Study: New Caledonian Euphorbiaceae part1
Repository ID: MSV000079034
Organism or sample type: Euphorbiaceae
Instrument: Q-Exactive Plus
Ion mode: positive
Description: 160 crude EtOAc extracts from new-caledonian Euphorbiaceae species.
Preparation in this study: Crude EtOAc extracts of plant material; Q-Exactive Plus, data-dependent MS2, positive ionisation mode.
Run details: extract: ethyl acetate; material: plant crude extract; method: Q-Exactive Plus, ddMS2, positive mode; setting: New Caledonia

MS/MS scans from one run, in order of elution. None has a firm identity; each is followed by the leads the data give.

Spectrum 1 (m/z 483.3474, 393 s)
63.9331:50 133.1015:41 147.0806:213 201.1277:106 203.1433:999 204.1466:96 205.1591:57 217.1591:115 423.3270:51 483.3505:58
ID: Unknown.

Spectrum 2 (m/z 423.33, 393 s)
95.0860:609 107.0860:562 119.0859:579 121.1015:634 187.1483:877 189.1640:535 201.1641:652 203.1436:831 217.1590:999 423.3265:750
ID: Small ions: 119.0859 C9H11+, 107.0860 C8H11+, 95.0860 C7H11+.

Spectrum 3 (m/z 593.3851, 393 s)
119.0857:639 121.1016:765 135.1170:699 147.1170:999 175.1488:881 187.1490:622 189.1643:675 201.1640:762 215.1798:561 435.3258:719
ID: Small ions: 147.1170 C11H15+, 119.0857 C9H11+.

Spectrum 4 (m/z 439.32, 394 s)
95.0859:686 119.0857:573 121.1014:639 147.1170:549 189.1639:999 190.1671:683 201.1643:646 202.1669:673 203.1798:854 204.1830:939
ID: Small ions: 147.1170 C11H15+, 119.0857 C9H11+, 95.0859 C7H11+.

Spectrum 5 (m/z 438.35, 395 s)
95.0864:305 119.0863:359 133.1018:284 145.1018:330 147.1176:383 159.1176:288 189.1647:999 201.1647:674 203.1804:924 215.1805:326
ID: Small ions: 159.1176 C12H15+, 147.1176 C11H15+, 145.1018 C11H13+, 119.0863 C9H11+, 95.0864 C7H11+.

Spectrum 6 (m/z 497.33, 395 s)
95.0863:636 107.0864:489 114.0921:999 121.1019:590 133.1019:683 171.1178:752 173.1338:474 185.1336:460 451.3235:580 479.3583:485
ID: Small ions: 171.1178 C13H15+, 114.0921 C6H12NO+, 107.0864 C8H11+, 95.0863 C7H11+.

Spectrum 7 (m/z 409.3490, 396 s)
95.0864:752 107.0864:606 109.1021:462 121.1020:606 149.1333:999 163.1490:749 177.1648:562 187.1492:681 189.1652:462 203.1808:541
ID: Small ions: 163.1490 C12H19+, 149.1333 C11H17+, 109.1021 C8H13+, 107.0864 C8H11+, 95.0864 C7H11+.

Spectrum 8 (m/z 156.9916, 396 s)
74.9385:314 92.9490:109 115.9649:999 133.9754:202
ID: Likely inorganic or metal-containing ion.

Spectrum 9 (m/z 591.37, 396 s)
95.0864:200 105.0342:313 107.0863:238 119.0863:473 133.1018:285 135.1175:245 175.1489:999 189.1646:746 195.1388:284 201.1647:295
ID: Small ions: 119.0863 C9H11+, 107.0863 C8H11+, 95.0864 C7H11+.

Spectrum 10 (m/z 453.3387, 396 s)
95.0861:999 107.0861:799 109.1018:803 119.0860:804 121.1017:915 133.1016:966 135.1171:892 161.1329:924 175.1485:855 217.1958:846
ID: Small ions: 161.1329 C12H17+, 119.0860 C9H11+, 109.1018 C8H13+, 107.0861 C8H11+, 95.0861 C7H11+.

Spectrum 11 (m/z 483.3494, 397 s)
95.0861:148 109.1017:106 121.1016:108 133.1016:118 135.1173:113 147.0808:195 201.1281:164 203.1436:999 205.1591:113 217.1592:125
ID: Small ions: 109.1017 C8H13+, 95.0861 C7H11+.

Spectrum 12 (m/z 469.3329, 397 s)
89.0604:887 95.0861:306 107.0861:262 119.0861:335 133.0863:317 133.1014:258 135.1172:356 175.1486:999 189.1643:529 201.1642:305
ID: Small ions: 119.0861 C9H11+, 107.0861 C8H11+, 95.0861 C7H11+, 89.0604 C4H9O2+. Possible markers: 89.0604 (polyethylene glycol unit).

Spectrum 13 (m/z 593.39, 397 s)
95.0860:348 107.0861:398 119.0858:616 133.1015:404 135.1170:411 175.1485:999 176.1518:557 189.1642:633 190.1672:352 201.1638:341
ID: Small ions: 119.0858 C9H11+, 107.0861 C8H11+, 95.0860 C7H11+.

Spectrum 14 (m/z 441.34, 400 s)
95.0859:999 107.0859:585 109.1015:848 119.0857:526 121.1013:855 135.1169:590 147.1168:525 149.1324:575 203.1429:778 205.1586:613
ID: Small ions: 149.1324 C11H17+, 147.1168 C11H15+, 119.0857 C9H11+, 109.1015 C8H13+, 107.0859 C8H11+, 95.0859 C7H11+.

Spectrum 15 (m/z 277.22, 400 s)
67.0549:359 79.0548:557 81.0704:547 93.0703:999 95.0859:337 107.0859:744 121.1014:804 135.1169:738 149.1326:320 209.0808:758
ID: Small ions: 67.0549 C5H7+.

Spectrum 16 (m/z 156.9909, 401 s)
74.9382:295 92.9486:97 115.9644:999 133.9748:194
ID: Likely inorganic or metal-containing ion.

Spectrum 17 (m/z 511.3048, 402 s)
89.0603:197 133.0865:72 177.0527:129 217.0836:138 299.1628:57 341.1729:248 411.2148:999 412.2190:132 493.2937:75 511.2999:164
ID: Small ions: 89.0603 C4H9O2+. Possible markers: 89.0603 (polyethylene glycol unit).

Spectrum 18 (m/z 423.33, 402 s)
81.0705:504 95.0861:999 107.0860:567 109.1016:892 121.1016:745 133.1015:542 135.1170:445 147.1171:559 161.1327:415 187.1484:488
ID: Small ions: 161.1327 C12H17+, 147.1171 C11H15+, 109.1016 C8H13+, 107.0860 C8H11+, 95.0861 C7H11+, 81.0705 C6H9+.

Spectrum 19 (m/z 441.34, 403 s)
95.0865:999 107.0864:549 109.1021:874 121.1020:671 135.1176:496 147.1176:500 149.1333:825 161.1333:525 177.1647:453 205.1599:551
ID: Small ions: 161.1333 C12H17+, 149.1333 C11H17+, 147.1176 C11H15+, 109.1021 C8H13+, 107.0864 C8H11+, 95.0865 C7H11+.

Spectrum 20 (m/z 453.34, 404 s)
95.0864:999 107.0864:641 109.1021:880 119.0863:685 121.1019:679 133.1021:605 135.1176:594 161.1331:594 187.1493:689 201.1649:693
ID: Small ions: 161.1331 C12H17+, 119.0863 C9H11+, 109.1021 C8H13+, 107.0864 C8H11+, 95.0864 C7H11+.

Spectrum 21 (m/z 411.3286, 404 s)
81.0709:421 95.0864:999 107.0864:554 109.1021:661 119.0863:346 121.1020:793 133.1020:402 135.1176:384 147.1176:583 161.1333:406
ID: Small ions: 161.1333 C12H17+, 147.1176 C11H15+, 119.0863 C9H11+, 109.1021 C8H13+, 107.0864 C8H11+, 95.0864 C7H11+, 81.0709 C6H9+.

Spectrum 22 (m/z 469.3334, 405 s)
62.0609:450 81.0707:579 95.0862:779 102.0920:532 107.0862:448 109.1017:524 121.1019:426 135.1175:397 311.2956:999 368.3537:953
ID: Small ions: 109.1017 C8H13+, 107.0862 C8H11+, 102.0920 C5H12NO+, 95.0862 C7H11+, 81.0707 C6H9+, 62.0609 C2H8NO+.

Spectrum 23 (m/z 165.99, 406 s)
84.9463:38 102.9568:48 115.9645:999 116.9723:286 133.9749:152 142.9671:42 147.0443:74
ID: Likely inorganic or metal-containing ion.

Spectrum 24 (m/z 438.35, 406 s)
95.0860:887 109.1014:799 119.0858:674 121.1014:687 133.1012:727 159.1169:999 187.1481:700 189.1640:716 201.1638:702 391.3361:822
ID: Small ions: 159.1169 C12H15+, 119.0858 C9H11+, 109.1014 C8H13+, 95.0860 C7H11+.

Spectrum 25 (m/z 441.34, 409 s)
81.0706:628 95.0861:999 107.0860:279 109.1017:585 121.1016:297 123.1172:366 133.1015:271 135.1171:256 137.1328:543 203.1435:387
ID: Small ions: 137.1328 C10H17+, 123.1172 C9H15+, 109.1017 C8H13+, 107.0860 C8H11+, 95.0861 C7H11+, 81.0706 C6H9+.

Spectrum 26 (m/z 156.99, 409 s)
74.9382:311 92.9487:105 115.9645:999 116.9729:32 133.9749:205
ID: Likely inorganic or metal-containing ion.

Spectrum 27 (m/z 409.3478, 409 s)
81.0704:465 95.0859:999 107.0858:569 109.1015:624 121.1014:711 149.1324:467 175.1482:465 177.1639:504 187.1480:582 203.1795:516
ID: Small ions: 149.1324 C11H17+, 109.1015 C8H13+, 107.0858 C8H11+, 95.0859 C7H11+, 81.0704 C6H9+.

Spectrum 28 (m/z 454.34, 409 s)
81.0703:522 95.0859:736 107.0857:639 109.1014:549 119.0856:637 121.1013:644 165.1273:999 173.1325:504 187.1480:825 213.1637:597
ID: The ion is C30H45O3+. What was isolated is the M+1 isotope of that ion.

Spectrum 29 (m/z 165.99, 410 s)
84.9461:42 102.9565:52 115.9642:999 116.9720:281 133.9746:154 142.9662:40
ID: Likely inorganic or metal-containing ion.

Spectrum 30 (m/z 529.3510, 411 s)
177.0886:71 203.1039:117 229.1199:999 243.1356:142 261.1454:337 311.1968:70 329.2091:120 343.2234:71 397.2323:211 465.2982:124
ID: Unknown.
